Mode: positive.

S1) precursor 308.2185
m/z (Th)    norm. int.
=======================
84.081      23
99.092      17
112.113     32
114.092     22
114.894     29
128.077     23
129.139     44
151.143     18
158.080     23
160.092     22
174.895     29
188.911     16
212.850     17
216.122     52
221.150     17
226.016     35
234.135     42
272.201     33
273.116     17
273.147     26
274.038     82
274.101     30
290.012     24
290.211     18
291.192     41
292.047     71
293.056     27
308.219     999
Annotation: Ion formula probably C13H30N3O5+. This scan alone may not settle the call. RT = 16 s

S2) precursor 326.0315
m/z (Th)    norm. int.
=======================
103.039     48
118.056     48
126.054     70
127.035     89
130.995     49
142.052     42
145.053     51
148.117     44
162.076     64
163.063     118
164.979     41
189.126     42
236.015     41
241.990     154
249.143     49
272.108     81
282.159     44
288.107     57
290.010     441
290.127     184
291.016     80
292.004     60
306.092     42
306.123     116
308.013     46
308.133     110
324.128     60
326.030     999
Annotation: Precursor loses 2 H2O to 290.010. By mass alone: 103.039 C4H7O3+. RT = 17 s

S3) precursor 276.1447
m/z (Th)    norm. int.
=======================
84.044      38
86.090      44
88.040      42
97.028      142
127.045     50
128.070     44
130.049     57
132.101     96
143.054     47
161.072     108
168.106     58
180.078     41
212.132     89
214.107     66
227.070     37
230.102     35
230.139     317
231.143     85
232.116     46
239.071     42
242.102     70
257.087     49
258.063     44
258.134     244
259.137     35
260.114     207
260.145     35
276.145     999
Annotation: Ion formula probably C12H22NO6+. RT = 22 s.
Assigned peaks: 84.044 = C4H6NO+ (C8H16O5 lost); 88.040 = C3H6NO2+ (C9H16O4 lost); 97.028 = C5H5O2+ (C7H17NO4 lost); 132.101 = C6H14NO2+ (C6H8O4 lost); 180.078 = C10H12O3+•; 214.107 = C10H16NO4+ (C2H6O2 lost); 230.102 = C10H16NO5+ (C2H6O lost); 230.139 = C11H20NO4+ (CH2O2 lost); 242.102 = C11H16NO5+ (CH6O lost); 258.134 = C12H20NO5+ (H2O lost); 260.114 = C11H18NO6+ (CH4 lost); 276.145 = C12H22NO6+ precursor

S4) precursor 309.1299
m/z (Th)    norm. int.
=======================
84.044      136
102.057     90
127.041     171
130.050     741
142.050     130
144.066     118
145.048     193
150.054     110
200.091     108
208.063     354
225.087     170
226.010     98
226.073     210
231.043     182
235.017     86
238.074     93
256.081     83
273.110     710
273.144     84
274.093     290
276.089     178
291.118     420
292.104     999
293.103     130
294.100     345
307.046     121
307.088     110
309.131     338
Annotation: [M+H]+ of C11H20N2O8; a weak lead is NC(=O)CCC(NCC(=O)C(O)C(O)C(O)CO)C(=O)O or something close to it. RT = 23 s.
Candidates for C11H20N2O8 [M+H]+, with the chance of each: NC(=O)CCC(NCC(=O)C(O)C(O)C(O)CO)C(=O)O 38%; other 62%
Assigned peaks: 84.044 = C4H6NO+; 127.041 = C9H5N+•; 130.050 = C5H8NO3+ (C6H13NO5 lost); 142.050 = C6H8NO3+ (C5H13NO5 lost); 144.066 = C6H10NO3+ (C5H11NO5 lost); 225.087 = C10H13N2O4+ (CH8O4 lost); 256.081 = C11H14NO6+ (2 H2O + NH3 lost); 273.110 = C11H17N2O6+ (2 H2O lost); 274.093 = C11H16NO7+ (H2O + NH3 lost); 291.118 = C11H19N2O7+ (H2O lost); 292.104 = C11H18NO8+ (NH3 lost); 309.131 = C11H21N2O8+ precursor

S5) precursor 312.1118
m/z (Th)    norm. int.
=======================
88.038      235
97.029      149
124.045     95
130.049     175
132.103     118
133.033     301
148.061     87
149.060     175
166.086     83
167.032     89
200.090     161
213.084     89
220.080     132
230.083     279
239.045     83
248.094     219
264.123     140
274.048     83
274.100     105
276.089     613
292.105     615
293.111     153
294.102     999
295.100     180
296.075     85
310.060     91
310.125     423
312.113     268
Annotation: Precursor loses H2O to 294.102, HF to 292.105, CH2O2 + H2O to 248.094. By mass alone: 130.049 C5H8NO3+, 97.029 C5H5O2+. RT = 27 s

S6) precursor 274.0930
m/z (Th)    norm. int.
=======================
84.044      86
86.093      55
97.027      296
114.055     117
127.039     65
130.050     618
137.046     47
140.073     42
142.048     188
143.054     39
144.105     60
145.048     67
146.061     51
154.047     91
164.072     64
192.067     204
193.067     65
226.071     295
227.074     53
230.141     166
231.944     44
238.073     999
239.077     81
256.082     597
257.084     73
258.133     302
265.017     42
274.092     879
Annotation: Ion formula probably C11H16NO7+. This scan alone may not settle the call. RT = 31 s

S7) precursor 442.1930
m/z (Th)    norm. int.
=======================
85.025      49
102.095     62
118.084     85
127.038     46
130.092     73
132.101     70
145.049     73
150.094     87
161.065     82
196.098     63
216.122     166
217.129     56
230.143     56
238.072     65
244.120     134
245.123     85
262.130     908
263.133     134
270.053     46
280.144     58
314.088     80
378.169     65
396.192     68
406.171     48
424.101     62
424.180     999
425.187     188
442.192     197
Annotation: Composition C17H32NO12+; not identified further. This scan alone may not settle the call. RT = 33 s

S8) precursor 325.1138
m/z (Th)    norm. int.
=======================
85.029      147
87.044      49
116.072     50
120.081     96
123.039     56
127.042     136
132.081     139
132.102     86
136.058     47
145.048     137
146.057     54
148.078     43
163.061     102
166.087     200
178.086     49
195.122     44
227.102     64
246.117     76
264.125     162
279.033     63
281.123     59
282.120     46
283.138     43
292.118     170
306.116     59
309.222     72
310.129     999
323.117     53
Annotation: Ion formula probably C12H21O10+. Much of the strong signal is not assigned to this ion. RT = 35 s

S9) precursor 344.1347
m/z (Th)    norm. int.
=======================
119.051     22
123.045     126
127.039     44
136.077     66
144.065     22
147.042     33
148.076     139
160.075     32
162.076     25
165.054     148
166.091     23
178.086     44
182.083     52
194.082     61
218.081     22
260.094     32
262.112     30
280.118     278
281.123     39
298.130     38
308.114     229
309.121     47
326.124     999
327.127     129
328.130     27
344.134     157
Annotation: Likely N-Fructosyl tyrosine, O=C(O)C(Cc1ccc(O)cc1)NCC1(O)OC(CO)C(O)C1O or a close isomer (C15H21NO8, [M+H]+). RT = 39 s.
Candidates for C15H21NO8 [M+H]+, with the chance of each: N-(1-deoxy-fructopyranos-1-yl)-tyrosine betaine, O=C(O)C(Cc1ccc(O)cc1)NCC1(O)OCC(O)C(O)C1O 18%; N-Fructosyl tyrosine, O=C(O)C(Cc1ccc(O)cc1)NCC1(O)OC(CO)C(O)C1O 17%; O=C(O)C(Cc1ccc(O)cc1)NCC(=O)C(O)C(O)C(O)CO 3%; other 62%
Assigned peaks: 123.045 = C7H7O2+; 127.039 = C6H7O3+; 136.077 = C8H10NO+; 148.076 = C9H10NO+ (C6H12O7 lost); 165.054 = C9H9O3+ (C6H13NO5 lost); 178.086 = C10H12NO2+ (C5H10O6 lost); 194.082 = C10H12NO3+ (C5H10O5 lost); 280.118 = C14H18NO5+ (CH2O2 + H2O lost); 308.114 = C15H18NO6+ (2 H2O lost); 326.124 = C15H20NO7+ (H2O lost); 344.134 = C15H22NO8+ precursor

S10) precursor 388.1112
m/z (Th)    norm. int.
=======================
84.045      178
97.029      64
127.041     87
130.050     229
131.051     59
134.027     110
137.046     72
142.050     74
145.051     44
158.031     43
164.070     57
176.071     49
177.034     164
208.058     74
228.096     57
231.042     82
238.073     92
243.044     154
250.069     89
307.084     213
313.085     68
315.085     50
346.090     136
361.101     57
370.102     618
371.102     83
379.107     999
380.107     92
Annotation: By mass alone: 142.050 C6H8NO3+, 130.050 C5H8NO3+, 97.029 C5H5O2+, 84.045 C4H6NO+. Commonly read as 84.045 (glutamate or glutamine fragment), though other structures fit. RT = 44 s

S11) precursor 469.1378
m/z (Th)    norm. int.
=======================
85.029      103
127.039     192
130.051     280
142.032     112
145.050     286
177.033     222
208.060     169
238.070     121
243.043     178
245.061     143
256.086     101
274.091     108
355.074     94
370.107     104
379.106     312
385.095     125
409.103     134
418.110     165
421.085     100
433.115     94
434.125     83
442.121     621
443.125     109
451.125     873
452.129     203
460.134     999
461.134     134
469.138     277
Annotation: Precursor loses H2O to 451.125. By mass alone: 130.051 C5H8NO3+, 85.029 C4H5O2+. RT = 45 s

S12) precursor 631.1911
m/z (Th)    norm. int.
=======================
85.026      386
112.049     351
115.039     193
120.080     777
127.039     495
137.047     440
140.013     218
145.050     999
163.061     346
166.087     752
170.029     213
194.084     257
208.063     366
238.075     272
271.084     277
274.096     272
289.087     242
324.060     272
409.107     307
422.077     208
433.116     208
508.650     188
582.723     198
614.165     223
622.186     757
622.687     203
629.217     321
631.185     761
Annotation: Precursor loses NH3 to 614.165. By mass alone: 127.039 C6H7O3+, 120.080 C8H10N+, 115.039 C5H7O3+. Commonly read as 120.080 (phenylalanine immonium), though other structures fit. RT = 53 s

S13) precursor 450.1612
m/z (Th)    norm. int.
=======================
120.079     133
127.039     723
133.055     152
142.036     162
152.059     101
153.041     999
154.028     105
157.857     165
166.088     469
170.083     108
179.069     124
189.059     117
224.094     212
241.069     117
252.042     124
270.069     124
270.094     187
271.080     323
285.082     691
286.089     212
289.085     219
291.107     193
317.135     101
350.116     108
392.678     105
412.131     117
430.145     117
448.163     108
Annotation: By mass alone: 127.039 C6H7O3+. RT = 56 s

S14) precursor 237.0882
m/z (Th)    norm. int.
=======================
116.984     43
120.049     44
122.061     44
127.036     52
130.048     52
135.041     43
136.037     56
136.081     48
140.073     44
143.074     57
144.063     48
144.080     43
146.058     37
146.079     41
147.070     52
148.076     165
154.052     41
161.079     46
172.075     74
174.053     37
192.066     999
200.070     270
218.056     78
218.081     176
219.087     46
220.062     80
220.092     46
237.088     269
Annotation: Ion formula probably C11H13N2O4+. RT = 59 s.
Assigned peaks: 122.061 = C7H8NO+ (C4H5NO3 lost); 135.041 = C3H7N2O4+ (C8H6 lost); 148.076 = C9H10NO+ (C2H3NO3 lost); 192.066 = C10H10NO3+ (CH3NO lost); 220.062 = C11H10NO4+ (NH3 lost); 237.088 = C11H13N2O4+ precursor

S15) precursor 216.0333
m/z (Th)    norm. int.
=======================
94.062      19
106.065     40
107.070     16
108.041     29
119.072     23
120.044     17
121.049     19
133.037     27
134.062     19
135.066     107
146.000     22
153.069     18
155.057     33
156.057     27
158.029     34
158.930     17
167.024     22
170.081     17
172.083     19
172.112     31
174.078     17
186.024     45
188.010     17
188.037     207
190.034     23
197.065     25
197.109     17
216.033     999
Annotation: Ion formula probably C8H10NO4S+. RT = 59 s

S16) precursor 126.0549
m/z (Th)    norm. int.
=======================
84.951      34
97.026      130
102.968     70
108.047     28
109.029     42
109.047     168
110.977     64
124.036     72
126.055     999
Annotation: Ion formula probably C6H8NO2+. RT = 63 s

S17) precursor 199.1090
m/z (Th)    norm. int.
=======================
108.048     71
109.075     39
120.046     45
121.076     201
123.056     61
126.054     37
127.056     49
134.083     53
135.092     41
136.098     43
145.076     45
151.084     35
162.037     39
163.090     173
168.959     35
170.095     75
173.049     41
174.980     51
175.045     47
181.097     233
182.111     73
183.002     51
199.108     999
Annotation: Composition C9H15N2O3+; not identified further. This scan alone may not settle the call. RT = 63 s

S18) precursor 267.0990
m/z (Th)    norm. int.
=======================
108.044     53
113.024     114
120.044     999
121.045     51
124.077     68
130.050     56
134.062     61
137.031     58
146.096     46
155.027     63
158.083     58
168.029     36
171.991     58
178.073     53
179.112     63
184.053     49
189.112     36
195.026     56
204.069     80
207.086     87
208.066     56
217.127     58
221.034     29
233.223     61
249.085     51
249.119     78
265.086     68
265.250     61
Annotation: [M+H]+ of C12H14N2O5; a weak lead is Aminobenzoyl-glutamate, Nc1ccc(C(=O)NC(CCC(=O)O)C(=O)O)cc1 or something close to it. This scan alone may not settle the call. RT = 66 s.
Candidates for C12H14N2O5 [M+H]+, with the chance of each: Aminobenzoyl-glutamate, Nc1ccc(C(=O)NC(CCC(=O)O)C(=O)O)cc1 24%; other 76%
Assigned peaks: 108.044 = C6H6NO+ (C6H9NO4 lost); 113.024 = C5H5O3+ (C7H10N2O2 lost); 120.044 = C7H6NO+ (C5H9NO4 lost); 124.077 = C7H10NO+ (C5H5NO4 lost); 130.050 = C5H8NO3+ (C7H7NO2 lost); 146.096 = C10H12N+ (C2H3NO5 lost)

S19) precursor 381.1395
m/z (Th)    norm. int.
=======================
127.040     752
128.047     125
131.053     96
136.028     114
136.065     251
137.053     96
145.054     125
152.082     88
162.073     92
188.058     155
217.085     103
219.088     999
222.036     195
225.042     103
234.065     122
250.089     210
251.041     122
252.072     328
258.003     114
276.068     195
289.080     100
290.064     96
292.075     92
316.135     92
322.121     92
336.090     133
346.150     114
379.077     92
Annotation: Ion formula probably C15H25O11+. This scan alone may not settle the call. RT = 73 s

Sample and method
Source: Mus musculus
Acquired on: Bruker impact HD (Q-TOF)
Preparation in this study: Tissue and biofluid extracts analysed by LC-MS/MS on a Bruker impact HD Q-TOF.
Treatment: saline (vehicle control)
Time: embryonic day 17.5
Material: maternal liver
Study: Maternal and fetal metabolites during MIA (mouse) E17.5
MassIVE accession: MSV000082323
